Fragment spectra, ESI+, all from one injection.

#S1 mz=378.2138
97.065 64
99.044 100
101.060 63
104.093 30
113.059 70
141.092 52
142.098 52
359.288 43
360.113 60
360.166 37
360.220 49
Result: Ion C17H32NO8+, likely [M+NH4]+ of C17H28O8; structure open. This scan alone may not settle the call. Eluted at 0.1 min.
Assigned peaks: 141.092 C8H13O2+; 113.059 C6H9O2+; 101.060 C5H9O2+; 99.044 C5H7O2+; 97.065 C6H9O+

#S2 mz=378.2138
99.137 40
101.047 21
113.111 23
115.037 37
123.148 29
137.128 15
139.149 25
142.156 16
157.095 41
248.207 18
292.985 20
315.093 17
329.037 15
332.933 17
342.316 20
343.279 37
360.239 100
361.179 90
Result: Best ion formula, uncertain: C17H32NO8+. This scan alone may not settle the call. Much of the strong signal is not assigned to this ion. Eluted at 0.1 min.

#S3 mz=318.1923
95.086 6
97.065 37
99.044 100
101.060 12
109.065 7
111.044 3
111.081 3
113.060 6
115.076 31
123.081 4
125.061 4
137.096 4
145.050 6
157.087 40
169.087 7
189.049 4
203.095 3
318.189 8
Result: Ion C15H28NO6+, likely [M+NH4]+ of C15H24O6; structure open. Eluted at 0.1 min.
Assigned peaks: 318.189 C15H28NO6+ precursor; 169.087 C9H13O3+ loss of C6H15NO3; 157.087 C8H13O3+ loss of C7H15NO3; 145.050 C6H9O4+ loss of C9H19NO2; 137.096 C9H13O+ loss of C6H15NO5; 125.061 C7H9O2+ loss of C8H19NO4; 123.081 C8H11O+ loss of C7H17NO5; 115.076 C6H11O2+; 113.060 C6H9O2+; 109.065 C7H9O+; 101.060 C5H9O2+; 99.044 C5H7O2+; 97.065 C6H9O+; 95.086 C7H11+
Possible structures for C15H24O6 [M+NH4]+ (probability): CC=COC1C(C2COC(C)(C)O2)OC2OC(C)(C)OC21: 0.11; other: 0.89

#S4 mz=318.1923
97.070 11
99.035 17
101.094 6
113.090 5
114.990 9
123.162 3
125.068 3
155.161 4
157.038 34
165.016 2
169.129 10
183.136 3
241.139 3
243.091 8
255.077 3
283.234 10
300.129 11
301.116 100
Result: Ion formula C15H28NO6+; adduct and structure open. This scan alone may not settle the call. Much of the strong signal is not assigned to this ion. Eluted at 0.1 min.

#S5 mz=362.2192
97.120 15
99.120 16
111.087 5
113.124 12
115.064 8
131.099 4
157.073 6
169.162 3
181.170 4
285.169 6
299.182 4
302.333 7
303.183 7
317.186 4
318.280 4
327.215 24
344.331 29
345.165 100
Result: Best ion formula, uncertain: C17H32NO7+. This spectrum alone may not be enough to confirm it. Much of the strong signal is not assigned to this ion. Eluted at 0.1 min.

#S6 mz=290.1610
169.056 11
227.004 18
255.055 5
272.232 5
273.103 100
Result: Ion formula C13H24NO6+; adduct and structure open. This scan alone may not settle the call. Much of the strong signal is not assigned to this ion. Eluted at 0.2 min.

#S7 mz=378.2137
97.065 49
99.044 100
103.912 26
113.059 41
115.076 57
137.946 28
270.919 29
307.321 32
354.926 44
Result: Best ion formula, uncertain: C17H32NO8+. Eluted at 0.3 min.
Assigned peaks: 115.076 C6H11O2+; 99.044 C5H7O2+; 97.065 C6H9O+
Possible structures for C17H28O8 [M+NH4]+ (probability): CC(=O)CCC1(C)OCC(COC(=O)CCC2(C)OCC(CO)O2)O1: 0.12; CC(=O)CCC(=O)OCCCCOC(=O)CCC1(C)OCC(CO)O1: 0.03; other: 0.85

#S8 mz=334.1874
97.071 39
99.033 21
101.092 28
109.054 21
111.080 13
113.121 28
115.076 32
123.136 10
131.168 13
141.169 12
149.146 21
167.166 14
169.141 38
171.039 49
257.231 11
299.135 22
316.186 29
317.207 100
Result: By mass alone: 115.076 C6H11O2+. Formula: undetermined. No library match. Eluted at 0.5 min.

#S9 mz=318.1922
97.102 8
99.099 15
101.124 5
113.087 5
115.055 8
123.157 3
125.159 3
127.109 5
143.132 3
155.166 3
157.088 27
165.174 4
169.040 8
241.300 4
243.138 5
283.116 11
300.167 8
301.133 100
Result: Ion formula C15H28NO6+; adduct and structure open. This scan alone may not settle the call. Much of the strong signal is not assigned to this ion. Eluted at 0.5 min.

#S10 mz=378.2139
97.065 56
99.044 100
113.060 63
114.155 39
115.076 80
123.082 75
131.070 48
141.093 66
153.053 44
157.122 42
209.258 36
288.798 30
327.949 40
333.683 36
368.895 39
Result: Best ion formula, uncertain: C17H32NO8+. This spectrum alone may not be enough to confirm it. Eluted at 0.5 min.
Assigned peaks: 157.122 C9H17O2+; 131.070 C6H11O3+; 123.082 C8H11O+; 115.076 C6H11O2+; 113.060 C6H9O2+; 99.044 C5H7O2+; 97.065 C6H9O+

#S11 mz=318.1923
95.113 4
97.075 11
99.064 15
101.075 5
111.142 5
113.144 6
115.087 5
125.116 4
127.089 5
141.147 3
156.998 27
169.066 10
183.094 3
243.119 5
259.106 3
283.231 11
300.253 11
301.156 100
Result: Ion formula C15H28NO6+; adduct and structure open. This scan alone may not settle the call. Much of the strong signal is not assigned to this ion. Eluted at 0.7 min.

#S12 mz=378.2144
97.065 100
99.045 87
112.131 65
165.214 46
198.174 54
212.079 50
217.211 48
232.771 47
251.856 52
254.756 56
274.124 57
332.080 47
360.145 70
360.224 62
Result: Best ion formula, uncertain: C17H32NO8+. This scan alone may not settle the call. Eluted at 0.7 min.

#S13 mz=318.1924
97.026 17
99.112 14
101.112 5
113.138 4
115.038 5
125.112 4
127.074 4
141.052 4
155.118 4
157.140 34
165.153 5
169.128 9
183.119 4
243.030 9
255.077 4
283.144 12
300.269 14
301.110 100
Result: Ion formula C15H28NO6+; adduct and structure open. This scan alone may not settle the call. Much of the strong signal is not assigned to this ion. Eluted at 0.9 min.

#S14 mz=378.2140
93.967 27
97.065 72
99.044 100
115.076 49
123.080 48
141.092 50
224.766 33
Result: Ion C17H32NO8+, likely [M+NH4]+ of C17H28O8; structure open. This scan alone may not settle the call. Eluted at 0.9 min.
Assigned peaks: 141.092 C8H13O2+; 123.080 C8H11O+; 115.076 C6H11O2+; 99.044 C5H7O2+; 97.065 C6H9O+
Possible structures for C17H28O8 [M+NH4]+ (probability): C(OCC(COCC1CO1)(COCC1CO1)COCC1CO1)C1CO1: 0.30; CCC(=O)OCC(COC(=O)CC)(COC(=O)CC)COC(=O)CC: 0.04; other: 0.66

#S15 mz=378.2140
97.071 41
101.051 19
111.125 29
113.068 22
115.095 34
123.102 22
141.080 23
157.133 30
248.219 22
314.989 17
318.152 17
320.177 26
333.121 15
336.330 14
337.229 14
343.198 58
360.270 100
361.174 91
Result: Best ion formula, uncertain: C17H32NO8+. This scan alone may not settle the call. Eluted at 1.0 min.

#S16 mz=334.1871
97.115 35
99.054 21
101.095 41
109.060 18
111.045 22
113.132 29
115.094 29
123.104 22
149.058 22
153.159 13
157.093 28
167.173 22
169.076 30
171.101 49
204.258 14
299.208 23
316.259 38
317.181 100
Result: Formula: undetermined. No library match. Eluted at 1.1 min.

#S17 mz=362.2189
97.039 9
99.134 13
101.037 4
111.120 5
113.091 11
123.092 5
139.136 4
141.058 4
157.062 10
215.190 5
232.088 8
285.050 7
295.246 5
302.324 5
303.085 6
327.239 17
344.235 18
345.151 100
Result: Best ion formula, uncertain: C17H32NO7+. This scan alone may not settle the call. Much of the strong signal is not assigned to this ion. Eluted at 1.2 min.

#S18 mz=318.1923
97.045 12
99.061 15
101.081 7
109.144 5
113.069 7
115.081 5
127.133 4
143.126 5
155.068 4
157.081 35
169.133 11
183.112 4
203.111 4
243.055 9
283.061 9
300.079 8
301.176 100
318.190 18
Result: Ion formula C15H28NO6+; adduct and structure open. This scan alone may not settle the call. Much of the strong signal is not assigned to this ion. Eluted at 1.3 min.

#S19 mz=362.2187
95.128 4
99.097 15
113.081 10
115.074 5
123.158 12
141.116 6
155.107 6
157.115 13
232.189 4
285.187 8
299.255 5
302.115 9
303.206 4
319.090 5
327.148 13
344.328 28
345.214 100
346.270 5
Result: Ion formula C17H32NO7+; adduct and structure open. This scan alone may not settle the call. Eluted at 1.4 min.

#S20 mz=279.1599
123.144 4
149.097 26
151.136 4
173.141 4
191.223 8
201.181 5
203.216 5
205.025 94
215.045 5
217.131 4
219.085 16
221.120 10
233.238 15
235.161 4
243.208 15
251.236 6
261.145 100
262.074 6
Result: Best ion formula, uncertain: C16H23O4+. Much of the strong signal is not assigned to this ion. Eluted at 1.4 min.

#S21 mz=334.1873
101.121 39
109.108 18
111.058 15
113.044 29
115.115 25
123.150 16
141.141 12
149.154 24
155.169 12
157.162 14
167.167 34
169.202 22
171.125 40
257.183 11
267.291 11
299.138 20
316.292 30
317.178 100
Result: Best ion formula, uncertain: C15H28NO7+. This scan alone may not settle the call. Much of the strong signal is not assigned to this ion. Eluted at 1.5 min.

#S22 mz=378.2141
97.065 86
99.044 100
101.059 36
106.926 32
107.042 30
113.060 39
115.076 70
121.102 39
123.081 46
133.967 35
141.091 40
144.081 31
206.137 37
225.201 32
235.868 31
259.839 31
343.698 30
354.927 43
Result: Best ion formula, uncertain: C17H32NO8+. This scan alone may not settle the call. Eluted at 1.5 min.
Assigned peaks: 141.091 C8H13O2+; 123.081 C8H11O+; 121.102 C9H13+; 115.076 C6H11O2+; 113.060 C6H9O2+; 99.044 C5H7O2+; 97.065 C6H9O+

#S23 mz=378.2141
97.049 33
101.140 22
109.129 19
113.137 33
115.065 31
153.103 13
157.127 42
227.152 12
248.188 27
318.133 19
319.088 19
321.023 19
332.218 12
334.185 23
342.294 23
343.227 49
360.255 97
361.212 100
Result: Best ion formula, uncertain: C17H32NO8+. This scan alone may not settle the call. Eluted at 1.5 min.

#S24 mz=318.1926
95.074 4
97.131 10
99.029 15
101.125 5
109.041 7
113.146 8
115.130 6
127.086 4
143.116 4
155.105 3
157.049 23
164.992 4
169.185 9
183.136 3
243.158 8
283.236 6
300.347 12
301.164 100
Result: Ion formula C15H28NO6+; adduct and structure open. This scan alone may not settle the call. Eluted at 1.5 min.

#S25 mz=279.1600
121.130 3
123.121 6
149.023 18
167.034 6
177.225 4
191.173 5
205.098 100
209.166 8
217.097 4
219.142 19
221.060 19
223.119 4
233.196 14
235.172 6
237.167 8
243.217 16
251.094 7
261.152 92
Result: Best ion formula, uncertain: C16H23O4+. Eluted at 1.6 min.

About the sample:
Instrument: LTQ Velos ETD
Sample metadata: method: lipidomics LC-MS/MS positive mode; run type: pooled QC
Dataset: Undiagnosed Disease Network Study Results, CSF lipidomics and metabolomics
